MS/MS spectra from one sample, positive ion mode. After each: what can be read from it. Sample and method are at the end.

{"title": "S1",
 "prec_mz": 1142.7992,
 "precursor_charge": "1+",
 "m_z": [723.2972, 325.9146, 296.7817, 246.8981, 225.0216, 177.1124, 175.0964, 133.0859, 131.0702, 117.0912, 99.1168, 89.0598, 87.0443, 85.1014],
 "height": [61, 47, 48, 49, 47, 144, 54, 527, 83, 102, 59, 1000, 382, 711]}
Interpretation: Low-mass fragments fit 133.0859 C6H13O3+, 131.0702 C6H11O3+, 117.0912 C6H13O2+, 99.1168 C7H15+, 89.0598 C4H9O2+, 87.0443 C4H7O2+, 85.1014 C6H13+. Observed at 395 s.

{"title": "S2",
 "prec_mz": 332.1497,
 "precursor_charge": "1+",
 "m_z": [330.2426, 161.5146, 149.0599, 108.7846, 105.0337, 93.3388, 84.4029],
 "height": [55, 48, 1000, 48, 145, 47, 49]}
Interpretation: Ion formula C18H22NO5+; adduct and structure open. Estimated probability 1.00. Observed at 326 s.
Peaks:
105.0337 = C7H5O+
149.0599 = C9H9O2+

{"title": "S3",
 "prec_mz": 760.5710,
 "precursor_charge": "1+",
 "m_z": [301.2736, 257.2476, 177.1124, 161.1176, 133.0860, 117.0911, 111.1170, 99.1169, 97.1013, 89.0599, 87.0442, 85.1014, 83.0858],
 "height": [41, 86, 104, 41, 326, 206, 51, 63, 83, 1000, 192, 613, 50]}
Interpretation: Low-mass fragments fit 133.0860 C6H13O3+, 117.0911 C6H13O2+, 111.1170 C8H15+, 99.1169 C7H15+, 97.1013 C7H13+, 89.0599 C4H9O2+, 87.0442 C4H7O2+, 85.1014 C6H13+. Observed at 413 s.

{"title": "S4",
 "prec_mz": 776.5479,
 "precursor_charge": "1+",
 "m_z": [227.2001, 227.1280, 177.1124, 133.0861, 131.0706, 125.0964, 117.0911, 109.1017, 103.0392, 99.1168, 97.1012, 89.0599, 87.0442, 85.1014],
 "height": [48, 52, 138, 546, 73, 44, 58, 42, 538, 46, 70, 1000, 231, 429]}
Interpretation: Low-mass fragments fit 133.0861 C6H13O3+, 131.0706 C6H11O3+, 117.0911 C6H13O2+, 103.0392 C4H7O3+, 97.1012 C7H13+, 89.0599 C4H9O2+, 87.0442 C4H7O2+, 85.1014 C6H13+. Observed at 371 s.

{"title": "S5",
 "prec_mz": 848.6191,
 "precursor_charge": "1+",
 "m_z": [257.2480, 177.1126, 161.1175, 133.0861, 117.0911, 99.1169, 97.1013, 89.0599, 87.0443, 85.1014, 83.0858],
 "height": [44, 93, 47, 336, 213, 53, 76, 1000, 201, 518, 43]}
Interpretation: Low-mass fragments fit 133.0861 C6H13O3+, 117.0911 C6H13O2+, 99.1169 C7H15+, 97.1013 C7H13+, 89.0599 C4H9O2+, 87.0443 C4H7O2+, 85.1014 C6H13+. Observed at 411 s.

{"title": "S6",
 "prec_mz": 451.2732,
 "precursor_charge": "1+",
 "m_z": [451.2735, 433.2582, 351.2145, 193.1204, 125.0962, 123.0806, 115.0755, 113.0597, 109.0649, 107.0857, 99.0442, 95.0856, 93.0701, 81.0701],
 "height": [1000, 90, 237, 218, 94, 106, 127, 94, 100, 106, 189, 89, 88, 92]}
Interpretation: Low-mass fragments fit 125.0962 C8H13O+, 123.0806 C8H11O+, 115.0755 C6H11O2+, 113.0597 C6H9O2+, 109.0649 C7H9O+, 107.0857 C8H11+, 99.0442 C5H7O2+, 95.0856 C7H11+, 93.0701 C7H9+, 81.0701 C6H9+. Observed at 270 s.

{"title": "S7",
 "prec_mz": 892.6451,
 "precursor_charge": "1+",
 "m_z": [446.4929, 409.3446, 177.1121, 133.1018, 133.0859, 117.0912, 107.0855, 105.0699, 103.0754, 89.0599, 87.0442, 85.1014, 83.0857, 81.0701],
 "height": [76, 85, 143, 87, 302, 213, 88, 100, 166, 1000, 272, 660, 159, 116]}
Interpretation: Low-mass fragments fit 133.1018 C10H13+, 133.0859 C6H13O3+, 117.0912 C6H13O2+, 107.0855 C8H11+, 105.0699 C8H9+, 103.0754 C5H11O2+, 89.0599 C4H9O2+, 87.0442 C4H7O2+, 85.1014 C6H13+, 83.0857 C6H11+, 81.0701 C6H9+. Observed at 410 s.

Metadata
Study organism: Homo sapiens
Instrument: Q Exactive
Preparation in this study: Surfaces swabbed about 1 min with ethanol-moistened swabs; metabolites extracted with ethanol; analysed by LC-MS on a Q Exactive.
Extract: ethanol
Setting: house
Material: surface swab
Study: Homechem LCMS data
